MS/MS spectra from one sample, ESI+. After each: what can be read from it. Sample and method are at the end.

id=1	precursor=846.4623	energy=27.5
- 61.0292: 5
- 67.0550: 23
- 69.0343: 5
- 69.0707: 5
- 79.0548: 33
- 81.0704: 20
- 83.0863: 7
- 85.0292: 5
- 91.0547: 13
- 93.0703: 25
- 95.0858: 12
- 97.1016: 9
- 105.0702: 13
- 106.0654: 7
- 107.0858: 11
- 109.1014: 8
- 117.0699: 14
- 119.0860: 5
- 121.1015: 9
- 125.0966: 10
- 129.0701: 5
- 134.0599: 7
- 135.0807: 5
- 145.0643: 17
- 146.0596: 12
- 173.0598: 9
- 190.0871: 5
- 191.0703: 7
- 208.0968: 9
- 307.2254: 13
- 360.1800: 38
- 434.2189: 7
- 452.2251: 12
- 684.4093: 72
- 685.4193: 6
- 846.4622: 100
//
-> Mass differences fit C6H10O5 to 684.4093. Fragments with one fitting formula: 135.0807 C9H11O+, 129.0701 C10H9+, 125.0966 C8H13O+, 121.1015 C9H13+, 119.0860 C9H11+, 117.0699 C9H9+, 109.1014 C8H13+, 107.0858 C8H11+, 106.0654 C7H8N+, 105.0702 C8H9+, 97.1016 C7H13+, 95.0858 C7H11+, 93.0703 C7H9+, 91.0547 C7H7+, 85.0292 C4H5O2+, 83.0863 C6H11+, 81.0704 C6H9+, 79.0548 C6H7+, 69.0707 C5H9+, 69.0343 C4H5O+, 67.0550 C5H7+, 61.0292 C2H5O2+. Possible markers: 91.0547 (benzyl or tropylium). Formula: undetermined. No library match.

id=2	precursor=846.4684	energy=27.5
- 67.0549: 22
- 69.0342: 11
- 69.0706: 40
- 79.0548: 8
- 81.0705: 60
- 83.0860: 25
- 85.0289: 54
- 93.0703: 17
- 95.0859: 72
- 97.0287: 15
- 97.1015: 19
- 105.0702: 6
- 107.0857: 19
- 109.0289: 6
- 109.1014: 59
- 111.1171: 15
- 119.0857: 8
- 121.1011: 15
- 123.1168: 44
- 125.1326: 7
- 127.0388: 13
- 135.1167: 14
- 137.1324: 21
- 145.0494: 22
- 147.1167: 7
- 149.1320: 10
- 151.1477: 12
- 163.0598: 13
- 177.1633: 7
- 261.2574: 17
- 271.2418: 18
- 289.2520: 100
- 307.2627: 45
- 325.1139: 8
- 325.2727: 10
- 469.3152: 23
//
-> Fragments with one fitting formula: 151.1477 C11H19+, 149.1320 C11H17+, 147.1167 C11H15+, 137.1324 C10H17+, 135.1167 C10H15+, 125.1326 C9H17+, 123.1168 C9H15+, 121.1011 C9H13+, 119.0857 C9H11+, 111.1171 C8H15+, 109.1014 C8H13+, 109.0289 C6H5O2+, 107.0857 C8H11+, 105.0702 C8H9+, 97.1015 C7H13+, 97.0287 C5H5O2+, 95.0859 C7H11+, 93.0703 C7H9+, 85.0289 C4H5O2+, 83.0860 C6H11+, 81.0705 C6H9+, 79.0548 C6H7+, 69.0706 C5H9+, 69.0342 C4H5O+, 67.0549 C5H7+. Formula: undetermined. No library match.

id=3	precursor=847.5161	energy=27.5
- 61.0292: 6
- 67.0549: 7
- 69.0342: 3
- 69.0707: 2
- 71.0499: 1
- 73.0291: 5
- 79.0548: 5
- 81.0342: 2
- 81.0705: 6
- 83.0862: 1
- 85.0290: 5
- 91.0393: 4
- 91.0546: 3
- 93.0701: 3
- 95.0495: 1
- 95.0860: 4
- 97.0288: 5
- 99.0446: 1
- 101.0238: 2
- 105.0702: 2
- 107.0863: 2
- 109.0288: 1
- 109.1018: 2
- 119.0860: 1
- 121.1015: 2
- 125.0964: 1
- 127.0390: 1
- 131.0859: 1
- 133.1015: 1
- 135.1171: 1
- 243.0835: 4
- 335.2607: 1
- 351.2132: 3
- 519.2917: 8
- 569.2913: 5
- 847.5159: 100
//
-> Fragments with one fitting formula: 135.1171 C10H15+, 133.1015 C10H13+, 131.0859 C10H11+, 127.0390 C6H7O3+, 125.0964 C8H13O+, 121.1015 C9H13+, 119.0860 C9H11+, 109.1018 C8H13+, 109.0288 C6H5O2+, 107.0863 C8H11+, 105.0702 C8H9+, 101.0238 C4H5O3+, 99.0446 C5H7O2+, 97.0288 C5H5O2+, 95.0860 C7H11+, 95.0495 C6H7O+, 93.0701 C7H9+, 91.0546 C7H7+, 91.0393 C3H7O3+, 85.0290 C4H5O2+, 83.0862 C6H11+, 81.0705 C6H9+, 81.0342 C5H5O+, 79.0548 C6H7+, 73.0291 C3H5O2+, 71.0499 C4H7O+, 69.0707 C5H9+, 69.0342 C4H5O+, 67.0549 C5H7+, 61.0292 C2H5O2+. Possible markers: 91.0546 (benzyl or tropylium). Formula: undetermined. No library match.

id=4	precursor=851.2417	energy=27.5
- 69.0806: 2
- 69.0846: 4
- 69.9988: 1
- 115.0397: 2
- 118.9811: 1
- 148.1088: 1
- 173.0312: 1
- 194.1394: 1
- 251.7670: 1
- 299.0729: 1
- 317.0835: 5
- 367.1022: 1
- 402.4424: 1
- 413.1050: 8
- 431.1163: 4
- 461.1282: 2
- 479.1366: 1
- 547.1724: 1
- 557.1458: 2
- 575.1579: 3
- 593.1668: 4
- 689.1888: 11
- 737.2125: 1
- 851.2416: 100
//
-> Mass differences fit C6H10O5 to 689.1888. Fragments with one fitting formula: 115.0397 C5H7O3+. Formula: undetermined. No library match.

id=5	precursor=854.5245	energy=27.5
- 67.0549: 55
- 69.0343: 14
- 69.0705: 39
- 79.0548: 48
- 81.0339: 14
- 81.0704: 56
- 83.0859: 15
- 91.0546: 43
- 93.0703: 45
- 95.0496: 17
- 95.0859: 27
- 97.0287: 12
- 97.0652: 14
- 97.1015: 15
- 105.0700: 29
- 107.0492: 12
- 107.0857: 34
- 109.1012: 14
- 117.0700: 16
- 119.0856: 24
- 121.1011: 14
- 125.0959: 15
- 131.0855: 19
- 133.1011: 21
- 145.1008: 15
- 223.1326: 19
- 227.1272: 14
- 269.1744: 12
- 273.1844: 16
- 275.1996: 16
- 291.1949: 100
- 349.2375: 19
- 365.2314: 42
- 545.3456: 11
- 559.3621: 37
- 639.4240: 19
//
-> Fragments with one fitting formula: 145.1008 C11H13+, 133.1011 C10H13+, 131.0855 C10H11+, 121.1011 C9H13+, 119.0856 C9H11+, 117.0700 C9H9+, 109.1012 C8H13+, 107.0857 C8H11+, 107.0492 C7H7O+, 105.0700 C8H9+, 97.1015 C7H13+, 97.0652 C6H9O+, 97.0287 C5H5O2+, 95.0859 C7H11+, 95.0496 C6H7O+, 93.0703 C7H9+, 91.0546 C7H7+, 83.0859 C6H11+, 81.0704 C6H9+, 81.0339 C5H5O+, 79.0548 C6H7+, 69.0705 C5H9+, 69.0343 C4H5O+, 67.0549 C5H7+. Possible markers: 91.0546 (benzyl or tropylium). Formula: undetermined. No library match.

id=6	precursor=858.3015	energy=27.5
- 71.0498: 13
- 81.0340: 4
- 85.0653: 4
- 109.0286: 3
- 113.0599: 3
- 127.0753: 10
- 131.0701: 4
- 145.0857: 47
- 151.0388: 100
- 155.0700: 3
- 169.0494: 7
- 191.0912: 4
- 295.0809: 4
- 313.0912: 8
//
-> Ion formula probably C38H52NO21+. Confidence 0.57.
Peak assignments: 71.0498 C4H7O+; 81.0340 C5H5O+; 127.0753 C7H11O2+; 145.0857 C7H13O3+; 151.0388 C8H7O3+; 169.0494 C8H9O4+; 295.0809 C14H15O7+; 313.0912 C14H17O8+

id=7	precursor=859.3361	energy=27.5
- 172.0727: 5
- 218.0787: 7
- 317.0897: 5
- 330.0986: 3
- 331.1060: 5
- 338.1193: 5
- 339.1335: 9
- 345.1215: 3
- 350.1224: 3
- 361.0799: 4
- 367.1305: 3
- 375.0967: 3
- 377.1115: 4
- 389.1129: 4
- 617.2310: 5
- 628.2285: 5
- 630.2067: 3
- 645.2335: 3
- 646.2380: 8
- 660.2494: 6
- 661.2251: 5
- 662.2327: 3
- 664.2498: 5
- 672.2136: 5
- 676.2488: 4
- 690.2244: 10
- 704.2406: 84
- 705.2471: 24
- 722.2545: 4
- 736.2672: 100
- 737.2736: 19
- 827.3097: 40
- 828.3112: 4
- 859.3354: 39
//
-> Ion formula probably C42H52N4NaO14+. Confidence 0.63.
Peak assignments: 218.0787 C10H13NNaO3+; 331.1060 C18H16N2NaO3+; 690.2244 C39H34N2O10+•; 704.2406 C34H39N3NaO12+; 705.2471 C40H37N2O10+; 736.2672 C35H43N3NaO13+; 737.2736 C41H41N2O11+; 827.3097 C41H48N4NaO13+; 859.3354 C42H52N4NaO14+ (precursor)

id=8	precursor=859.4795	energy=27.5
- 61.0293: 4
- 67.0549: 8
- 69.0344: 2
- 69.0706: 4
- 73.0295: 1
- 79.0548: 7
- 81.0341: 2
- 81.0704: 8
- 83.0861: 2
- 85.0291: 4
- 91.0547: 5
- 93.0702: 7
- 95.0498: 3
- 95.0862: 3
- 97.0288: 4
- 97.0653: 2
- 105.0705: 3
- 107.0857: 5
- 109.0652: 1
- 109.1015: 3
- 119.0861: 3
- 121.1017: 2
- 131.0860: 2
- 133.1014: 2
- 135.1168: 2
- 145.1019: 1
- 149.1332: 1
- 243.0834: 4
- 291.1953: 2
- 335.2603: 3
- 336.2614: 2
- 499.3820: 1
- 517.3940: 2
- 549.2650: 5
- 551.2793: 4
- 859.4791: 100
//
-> Ion formula probably C45H72NaO14+. Confidence 0.65.
Peak assignments: 61.0293 C2H5O2+; 67.0549 C5H7+; 69.0344 C4H5O+; 69.0706 C5H9+; 79.0548 C6H7+; 81.0341 C5H5O+; 81.0704 C6H9+; 83.0861 C6H11+; 85.0291 C4H5O2+; 91.0547 C7H7+; 93.0702 C7H9+; 95.0498 C6H7O+; 95.0862 C7H11+; 97.0288 C5H5O2+; 97.0653 C6H9O+; 105.0705 C8H9+; 107.0857 C8H11+; 109.0652 C7H9O+; 109.1015 C8H13+; 119.0861 C9H11+; 121.1017 C9H13+; 131.0860 C10H11+; 133.1014 C10H13+; 135.1168 C10H15+; 145.1019 C11H13+; 149.1332 C11H17+; 243.0834 C9H16NaO6+; 291.1953 C18H27O3+; 859.4791 C45H72NaO14+ (precursor)

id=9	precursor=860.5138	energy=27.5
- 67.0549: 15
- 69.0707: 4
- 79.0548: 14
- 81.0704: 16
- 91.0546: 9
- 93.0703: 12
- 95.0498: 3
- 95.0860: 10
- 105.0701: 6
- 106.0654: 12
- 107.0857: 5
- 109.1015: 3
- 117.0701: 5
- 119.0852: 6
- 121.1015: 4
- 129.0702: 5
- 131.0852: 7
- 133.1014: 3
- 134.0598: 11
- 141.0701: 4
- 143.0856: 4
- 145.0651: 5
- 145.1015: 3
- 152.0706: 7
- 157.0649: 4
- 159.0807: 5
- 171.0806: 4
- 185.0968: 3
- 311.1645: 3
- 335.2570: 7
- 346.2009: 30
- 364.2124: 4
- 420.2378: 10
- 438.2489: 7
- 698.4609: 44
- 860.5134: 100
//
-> Mass differences fit C6H10O5 to 698.4609. Fragments with one fitting formula: 145.1015 C11H13+, 143.0856 C11H11+, 141.0701 C11H9+, 133.1014 C10H13+, 131.0852 C10H11+, 129.0702 C10H9+, 121.1015 C9H13+, 119.0852 C9H11+, 117.0701 C9H9+, 109.1015 C8H13+, 107.0857 C8H11+, 106.0654 C7H8N+, 105.0701 C8H9+, 95.0860 C7H11+, 95.0498 C6H7O+, 93.0703 C7H9+, 91.0546 C7H7+, 81.0704 C6H9+, 79.0548 C6H7+, 69.0707 C5H9+, 67.0549 C5H7+. Possible markers: 91.0546 (benzyl or tropylium). Formula: undetermined. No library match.

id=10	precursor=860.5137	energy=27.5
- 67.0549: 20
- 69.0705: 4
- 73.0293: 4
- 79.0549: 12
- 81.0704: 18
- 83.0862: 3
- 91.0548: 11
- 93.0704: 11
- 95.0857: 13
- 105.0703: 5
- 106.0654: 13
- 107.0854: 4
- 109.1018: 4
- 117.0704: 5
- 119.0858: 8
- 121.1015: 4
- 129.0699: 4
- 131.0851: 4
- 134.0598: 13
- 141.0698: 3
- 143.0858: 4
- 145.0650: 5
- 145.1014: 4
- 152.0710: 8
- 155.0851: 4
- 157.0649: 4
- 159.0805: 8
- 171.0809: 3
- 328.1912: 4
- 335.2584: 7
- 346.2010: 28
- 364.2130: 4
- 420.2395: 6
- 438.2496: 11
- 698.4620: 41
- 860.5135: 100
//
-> Mass differences fit C6H10O5 to 698.4620. Fragments with one fitting formula: 155.0851 C12H11+, 152.0710 C8H10NO2+, 145.1014 C11H13+, 143.0858 C11H11+, 141.0698 C11H9+, 131.0851 C10H11+, 129.0699 C10H9+, 121.1015 C9H13+, 119.0858 C9H11+, 117.0704 C9H9+, 109.1018 C8H13+, 107.0854 C8H11+, 106.0654 C7H8N+, 105.0703 C8H9+, 95.0857 C7H11+, 93.0704 C7H9+, 91.0548 C7H7+, 83.0862 C6H11+, 81.0704 C6H9+, 79.0549 C6H7+, 73.0293 C3H5O2+, 69.0705 C5H9+, 67.0549 C5H7+. Possible markers: 91.0548 (benzyl or tropylium). Formula: undetermined. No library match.

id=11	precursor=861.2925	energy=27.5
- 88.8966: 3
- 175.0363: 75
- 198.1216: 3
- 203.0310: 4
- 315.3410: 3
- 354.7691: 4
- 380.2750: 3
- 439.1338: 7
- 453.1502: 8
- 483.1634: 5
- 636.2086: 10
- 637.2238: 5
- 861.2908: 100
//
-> Ion formula probably C43H50NaO17+. Confidence 0.66.
Peak assignments: 175.0363 C8H8NaO3+; 203.0310 C9H8NaO4+; 439.1338 C31H19O3+; 453.1502 C32H21O3+; 636.2086 C30H36O15+•; 637.2238 C32H38NaO12+; 861.2908 C43H50NaO17+ (precursor)

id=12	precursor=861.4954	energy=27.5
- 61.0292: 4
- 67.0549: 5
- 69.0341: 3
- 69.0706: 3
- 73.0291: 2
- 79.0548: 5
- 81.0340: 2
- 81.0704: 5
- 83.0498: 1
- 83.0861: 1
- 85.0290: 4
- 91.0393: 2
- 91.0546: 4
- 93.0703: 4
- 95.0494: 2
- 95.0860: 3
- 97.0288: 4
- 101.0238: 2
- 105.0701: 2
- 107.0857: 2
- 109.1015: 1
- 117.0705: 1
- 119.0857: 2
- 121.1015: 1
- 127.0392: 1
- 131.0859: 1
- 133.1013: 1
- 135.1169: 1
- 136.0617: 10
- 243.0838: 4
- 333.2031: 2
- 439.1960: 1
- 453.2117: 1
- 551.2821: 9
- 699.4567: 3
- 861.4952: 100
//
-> Fragments with one fitting formula: 135.1169 C10H15+, 133.1013 C10H13+, 131.0859 C10H11+, 127.0392 C6H7O3+, 121.1015 C9H13+, 119.0857 C9H11+, 117.0705 C9H9+, 109.1015 C8H13+, 107.0857 C8H11+, 105.0701 C8H9+, 101.0238 C4H5O3+, 97.0288 C5H5O2+, 95.0860 C7H11+, 95.0494 C6H7O+, 93.0703 C7H9+, 91.0546 C7H7+, 91.0393 C3H7O3+, 85.0290 C4H5O2+, 83.0861 C6H11+, 83.0498 C5H7O+, 81.0704 C6H9+, 81.0340 C5H5O+, 79.0548 C6H7+, 73.0291 C3H5O2+, 69.0706 C5H9+, 69.0341 C4H5O+, 67.0549 C5H7+, 61.0292 C2H5O2+. Possible markers: 91.0546 (benzyl or tropylium). Formula: undetermined. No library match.

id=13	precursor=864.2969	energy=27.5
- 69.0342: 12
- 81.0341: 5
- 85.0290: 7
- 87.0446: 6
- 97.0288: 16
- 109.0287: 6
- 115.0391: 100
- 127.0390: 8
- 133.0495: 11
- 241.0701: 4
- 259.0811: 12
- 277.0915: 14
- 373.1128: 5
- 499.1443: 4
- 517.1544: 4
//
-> Fragments with one fitting formula: 127.0390 C6H7O3+, 115.0391 C5H7O3+, 109.0287 C6H5O2+, 97.0288 C5H5O2+, 87.0446 C4H7O2+, 85.0290 C4H5O2+, 69.0342 C4H5O+. Formula: undetermined. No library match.

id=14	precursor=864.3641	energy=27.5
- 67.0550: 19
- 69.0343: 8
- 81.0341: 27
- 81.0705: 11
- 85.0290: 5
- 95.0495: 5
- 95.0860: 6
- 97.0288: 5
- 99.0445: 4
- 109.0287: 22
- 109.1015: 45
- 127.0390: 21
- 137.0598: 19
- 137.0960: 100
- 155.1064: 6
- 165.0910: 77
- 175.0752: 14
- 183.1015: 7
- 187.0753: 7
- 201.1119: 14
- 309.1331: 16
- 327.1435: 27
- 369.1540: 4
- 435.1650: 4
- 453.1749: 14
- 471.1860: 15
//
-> Fragments with one fitting formula: 127.0390 C6H7O3+, 109.1015 C8H13+, 109.0287 C6H5O2+, 95.0860 C7H11+, 85.0290 C4H5O2+, 81.0705 C6H9+, 81.0341 C5H5O+, 69.0343 C4H5O+, 67.0550 C5H7+. Formula: undetermined. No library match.

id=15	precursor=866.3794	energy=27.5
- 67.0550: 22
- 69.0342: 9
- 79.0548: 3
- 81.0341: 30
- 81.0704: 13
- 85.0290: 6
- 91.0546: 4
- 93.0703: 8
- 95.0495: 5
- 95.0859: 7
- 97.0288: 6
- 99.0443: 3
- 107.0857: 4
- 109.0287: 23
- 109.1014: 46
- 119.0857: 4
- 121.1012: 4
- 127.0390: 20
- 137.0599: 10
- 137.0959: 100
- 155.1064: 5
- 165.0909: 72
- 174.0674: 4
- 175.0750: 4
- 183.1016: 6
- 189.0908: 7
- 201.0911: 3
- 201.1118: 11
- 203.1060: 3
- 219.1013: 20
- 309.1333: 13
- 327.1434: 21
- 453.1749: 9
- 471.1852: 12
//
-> Likely formula C42H56O18 ([M+NH4]+, ion C42H60NO18+). Confidence 0.72.
Peak assignments: 67.0550 C5H7+; 69.0342 C4H5O+; 81.0341 C5H5O+; 81.0704 C6H9+; 85.0290 C4H5O2+; 93.0703 C7H9+; 95.0495 C6H7O+; 95.0859 C7H11+; 97.0288 C5H5O2+; 107.0857 C8H11+; 109.0287 C6H5O2+; 109.1014 C8H13+; 121.1012 C9H13+; 127.0390 C6H7O3+; 137.0599 C8H9O2+; 137.0959 C9H13O+; 155.1064 C9H15O2+; 165.0909 C10H13O2+; 183.1016 C10H15O3+; 189.0908 C12H13O2+; 201.1118 C10H17O4+; 219.1013 C13H15O3+; 309.1333 C16H21O6+; 327.1434 C16H23O7+; 453.1749 C22H29O10+; 471.1852 C22H31O11+

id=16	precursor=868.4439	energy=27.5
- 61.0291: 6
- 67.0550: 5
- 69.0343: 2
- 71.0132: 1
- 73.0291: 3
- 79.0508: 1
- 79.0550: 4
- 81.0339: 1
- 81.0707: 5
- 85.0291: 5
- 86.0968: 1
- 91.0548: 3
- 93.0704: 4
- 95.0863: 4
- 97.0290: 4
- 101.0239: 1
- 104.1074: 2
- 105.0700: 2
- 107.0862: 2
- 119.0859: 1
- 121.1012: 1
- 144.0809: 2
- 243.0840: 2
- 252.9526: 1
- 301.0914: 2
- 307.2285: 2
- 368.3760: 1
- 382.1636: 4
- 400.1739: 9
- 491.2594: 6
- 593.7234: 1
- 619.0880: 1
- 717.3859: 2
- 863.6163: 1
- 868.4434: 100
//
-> Fragments with one fitting formula: 144.0809 C10H10N+, 121.1012 C9H13+, 119.0859 C9H11+, 107.0862 C8H11+, 105.0700 C8H9+, 104.1074 C5H14NO+, 101.0239 C4H5O3+, 97.0290 C5H5O2+, 95.0863 C7H11+, 93.0704 C7H9+, 91.0548 C7H7+, 86.0968 C5H12N+, 85.0291 C4H5O2+, 81.0707 C6H9+, 81.0339 C5H5O+, 79.0550 C6H7+, 73.0291 C3H5O2+, 71.0132 C3H3O2+, 69.0343 C4H5O+, 67.0550 C5H7+, 61.0291 C2H5O2+. Possible markers: 104.1074 (choline), 91.0548 (benzyl or tropylium), 86.0968 (leucine or isoleucine immonium). Formula: undetermined. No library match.

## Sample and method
Species named by the depositors: Clematis chinensis
MS platform: Q Exactive
Data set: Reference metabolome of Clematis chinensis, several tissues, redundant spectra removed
